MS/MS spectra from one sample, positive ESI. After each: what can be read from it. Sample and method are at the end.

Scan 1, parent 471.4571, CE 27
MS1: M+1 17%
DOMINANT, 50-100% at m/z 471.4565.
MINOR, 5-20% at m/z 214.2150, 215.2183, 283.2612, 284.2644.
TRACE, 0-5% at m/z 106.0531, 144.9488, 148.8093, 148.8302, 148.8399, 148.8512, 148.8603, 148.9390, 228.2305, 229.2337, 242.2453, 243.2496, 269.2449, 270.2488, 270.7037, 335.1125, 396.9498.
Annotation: Best ion formula, uncertain: C29H60NO3+. The selected precursor is its M+1 isotope peak. It comes off at 7.9 min.

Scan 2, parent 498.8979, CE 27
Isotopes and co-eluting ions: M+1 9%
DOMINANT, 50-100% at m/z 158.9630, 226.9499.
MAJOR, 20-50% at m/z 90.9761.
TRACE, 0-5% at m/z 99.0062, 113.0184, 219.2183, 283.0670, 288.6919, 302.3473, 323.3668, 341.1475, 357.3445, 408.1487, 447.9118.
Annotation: Likely inorganic or metal-containing ion. It comes off at 8.2 min.

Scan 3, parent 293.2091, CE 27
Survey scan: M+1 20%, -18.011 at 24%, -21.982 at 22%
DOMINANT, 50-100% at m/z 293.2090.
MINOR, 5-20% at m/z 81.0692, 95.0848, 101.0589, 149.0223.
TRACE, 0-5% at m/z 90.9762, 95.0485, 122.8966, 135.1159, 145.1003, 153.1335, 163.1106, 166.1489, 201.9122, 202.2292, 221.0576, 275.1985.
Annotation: Best ion formula, uncertain: C18H29O3+. A better scan would help confirm this. It comes off at 8.3 min.
Assigned peaks: 81.0692 = C6H9+ | 95.0485 = C6H7O+ | 95.0848 = C7H11+ | 101.0589 = C5H9O2+ | 135.1159 = C10H15+ | 145.1003 = C11H13+ | 163.1106 = C11H15O+ | 275.1985 = C18H27O2+ | 293.2090 = C18H29O3+ precursor

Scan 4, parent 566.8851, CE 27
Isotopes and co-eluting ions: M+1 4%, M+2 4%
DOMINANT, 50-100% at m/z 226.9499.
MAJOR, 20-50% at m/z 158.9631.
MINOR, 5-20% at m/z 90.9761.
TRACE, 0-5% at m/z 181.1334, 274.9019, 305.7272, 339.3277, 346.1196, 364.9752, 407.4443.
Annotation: Likely inorganic or metal-containing ion. It comes off at 8.3 min.

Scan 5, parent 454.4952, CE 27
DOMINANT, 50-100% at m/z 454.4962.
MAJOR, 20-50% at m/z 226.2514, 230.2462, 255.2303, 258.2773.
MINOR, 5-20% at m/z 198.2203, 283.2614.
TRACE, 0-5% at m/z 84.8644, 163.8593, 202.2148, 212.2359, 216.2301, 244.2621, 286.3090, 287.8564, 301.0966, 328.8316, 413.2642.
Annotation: Best ion formula, uncertain: C30H64NO+. The spectrum may be mixed. It comes off at 8.4 min.
Ranked candidates for C30H63NO [M+H]+: N-hexadecyl-N-tetradecylhydroxylamine, CCCCCCCCCCCCCCCCN(O)CCCCCCCCCCCCCC (6%) | CCCCCCCCCCCCCCC[NH+]([O-])CCCCCCCCCCCCCCC (in silico) (5%) | not listed (89%)
Assigned peaks: 198.2203 = C13H28N+ | 202.2148 = C12H28NO+ | 212.2359 = C14H30N+ | 216.2301 = C13H30NO+ | 226.2514 = C15H32N+ | 230.2462 = C14H32NO+ | 244.2621 = C15H34NO+ | 258.2773 = C16H36NO+ | 286.3090 = C18H40NO+ | 454.4962 = C30H64NO+ precursor

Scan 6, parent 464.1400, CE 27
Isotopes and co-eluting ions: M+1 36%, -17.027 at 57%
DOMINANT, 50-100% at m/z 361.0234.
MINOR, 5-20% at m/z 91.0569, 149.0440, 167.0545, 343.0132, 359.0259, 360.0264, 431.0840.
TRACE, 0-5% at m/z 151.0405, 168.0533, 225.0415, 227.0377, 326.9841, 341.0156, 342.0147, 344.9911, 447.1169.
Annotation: Unassigned. It comes off at 8.4 min.

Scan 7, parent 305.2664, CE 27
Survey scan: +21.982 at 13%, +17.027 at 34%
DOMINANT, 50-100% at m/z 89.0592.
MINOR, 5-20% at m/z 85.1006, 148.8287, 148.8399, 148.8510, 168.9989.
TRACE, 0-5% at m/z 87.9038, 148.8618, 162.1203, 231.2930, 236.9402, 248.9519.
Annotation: Ion C17H37O4+, likely [M+H]+ of C17H36O4; structure open. Class: Organooxygen compounds. A better scan would help confirm this. It comes off at 8.4 min.
Ranked candidates for C17H36O4 [M+H]+: CCCCCCCCCCOCCOCCOCC(C)O (in silico) (14%) | not listed (86%)
Assigned peaks: 85.1006 = C6H13+

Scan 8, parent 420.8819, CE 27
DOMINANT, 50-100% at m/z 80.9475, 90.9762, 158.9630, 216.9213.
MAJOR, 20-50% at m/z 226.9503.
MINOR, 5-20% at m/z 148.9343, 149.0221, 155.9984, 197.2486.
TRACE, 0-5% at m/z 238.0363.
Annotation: Likely inorganic or metal-containing ion. It comes off at 8.5 min.

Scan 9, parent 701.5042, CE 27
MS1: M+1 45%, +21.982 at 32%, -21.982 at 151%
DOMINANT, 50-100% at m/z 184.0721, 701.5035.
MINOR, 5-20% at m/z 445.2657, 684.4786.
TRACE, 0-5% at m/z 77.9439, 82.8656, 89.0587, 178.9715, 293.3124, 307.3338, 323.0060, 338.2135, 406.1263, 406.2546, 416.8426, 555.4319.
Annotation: Neutral losses: NH3 to 684.4786. Fragments with one fitting formula: 89.0587 C4H9O2+. It comes off at 8.5 min.

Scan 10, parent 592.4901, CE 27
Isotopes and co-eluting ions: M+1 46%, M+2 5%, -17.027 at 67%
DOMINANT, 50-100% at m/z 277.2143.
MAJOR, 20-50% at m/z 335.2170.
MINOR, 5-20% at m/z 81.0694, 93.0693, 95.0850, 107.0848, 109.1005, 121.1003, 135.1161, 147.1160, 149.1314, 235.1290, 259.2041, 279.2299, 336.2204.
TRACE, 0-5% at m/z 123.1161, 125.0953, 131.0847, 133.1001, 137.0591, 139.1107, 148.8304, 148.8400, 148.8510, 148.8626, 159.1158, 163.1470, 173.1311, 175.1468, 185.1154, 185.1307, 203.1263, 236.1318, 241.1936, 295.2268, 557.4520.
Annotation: Ion C36H66NO5+, likely [M+NH4]+ of C36H62O5; structure open. It comes off at 9.0 min.
Assigned peaks: 81.0694 = C6H9+ | 93.0693 = C7H9+ | 95.0850 = C7H11+ | 107.0848 = C8H11+ | 109.1005 = C8H13+ | 121.1003 = C9H13+ | 123.1161 = C9H15+ | 135.1161 = C10H15+ | 137.0591 = C8H9O2+ | 139.1107 = C9H15O+ | 147.1160 = C11H15+ | 149.1314 = C11H17+ | 159.1158 = C12H15+ | 163.1470 = C12H19+ | 173.1311 = C13H17+ | 235.1290 = C14H19O3+ | 241.1936 = C18H25+ | 259.2041 = C18H27O+ | 277.2143 = C18H29O2+ | 279.2299 = C18H31O2+ | 335.2170 = C20H31O4+ | 557.4520 = C36H61O4+

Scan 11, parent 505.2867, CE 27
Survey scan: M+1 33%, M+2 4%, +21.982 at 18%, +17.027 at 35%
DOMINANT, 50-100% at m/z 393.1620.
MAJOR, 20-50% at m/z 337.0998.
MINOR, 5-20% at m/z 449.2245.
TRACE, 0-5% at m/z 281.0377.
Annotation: Best ion formula, uncertain: C29H46O3PS+. It comes off at 9.1 min.
Ranked candidates for C29H45O3PS [M+H]+: CSP(=O)(Oc1ccc(C(C)(C)C)cc1C(C)(C)C)Oc1ccc(C(C)(C)C)cc1C(C)(C)C (in silico) (16%) | not listed (84%)
Assigned peaks: 281.0377 = C13H14O3PS+ | 337.0998 = C17H22O3PS+ | 393.1620 = C21H30O3PS+ | 449.2245 = C25H38O3PS+

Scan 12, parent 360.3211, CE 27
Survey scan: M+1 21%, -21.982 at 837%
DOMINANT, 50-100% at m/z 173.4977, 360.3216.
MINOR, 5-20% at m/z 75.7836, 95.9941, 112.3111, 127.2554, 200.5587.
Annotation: Ion formula C22H43NNaO+; adduct and structure open. This ion alone may not settle the call. Much of the strong signal is not assigned to this ion. It comes off at 9.2 min.

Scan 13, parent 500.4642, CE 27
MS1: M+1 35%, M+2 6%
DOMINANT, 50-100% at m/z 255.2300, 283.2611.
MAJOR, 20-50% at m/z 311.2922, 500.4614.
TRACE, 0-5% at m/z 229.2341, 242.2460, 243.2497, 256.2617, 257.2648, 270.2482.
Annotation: Ranked ion formulas (unconfirmed): C30H62NO4+ (70% of fragment height). Assuming C30H62NO4+: fragment formulas: 311.2922 C20H39O2+, 283.2611 C18H35O2+, 255.2300 C16H31O2+. It comes off at 9.2 min.

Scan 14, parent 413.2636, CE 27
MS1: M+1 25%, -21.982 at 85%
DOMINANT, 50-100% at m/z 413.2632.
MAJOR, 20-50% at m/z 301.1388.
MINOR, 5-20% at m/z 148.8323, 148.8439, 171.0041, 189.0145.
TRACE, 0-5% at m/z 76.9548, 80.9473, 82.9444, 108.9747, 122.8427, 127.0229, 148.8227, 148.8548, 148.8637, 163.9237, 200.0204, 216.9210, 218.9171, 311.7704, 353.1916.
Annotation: Tentatively Diisooctyl phthalate, CC(C)CCCCCOC(=O)c1ccccc1C(=O)OCCCCCC(C)C or a related isomer (C24H38O4, [M+Na]+). Class: Benzene and substituted derivatives. It comes off at 9.2 min.
Ranked candidates for C24H38O4 [M+Na]+: Dioctyl Phthalate, CCCCCCCCOC(=O)c1ccccc1C(=O)OCCCCCCCC (30%) | Diisooctyl phthalate, CC(C)CCCCCOC(=O)c1ccccc1C(=O)OCCCCCC(C)C (10%) | not listed (60%)
Assigned peaks: 189.0145 = C8H6NaO4+ | 301.1388 = C16H22NaO4+ | 413.2632 = C24H38NaO4+ precursor

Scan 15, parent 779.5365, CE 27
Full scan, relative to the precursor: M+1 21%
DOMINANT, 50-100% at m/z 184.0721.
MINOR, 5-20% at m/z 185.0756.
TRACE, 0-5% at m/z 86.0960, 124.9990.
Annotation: A weak lead: PC 36:6, C44H76NO8P, [M+H]+. The selected precursor is its M+1 isotope peak. It comes off at 9.5 min.

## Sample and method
Species: Helicoverpa armigera
Acquired on: Thermo Fusion Tribrid Orbitrap
Material: whole larvae
Method: positive mode
Treatment: artificial diet (control)
Medium: artificial diet
Time: mid response (12-24 h)
This injection: sample source: Mid
Dataset: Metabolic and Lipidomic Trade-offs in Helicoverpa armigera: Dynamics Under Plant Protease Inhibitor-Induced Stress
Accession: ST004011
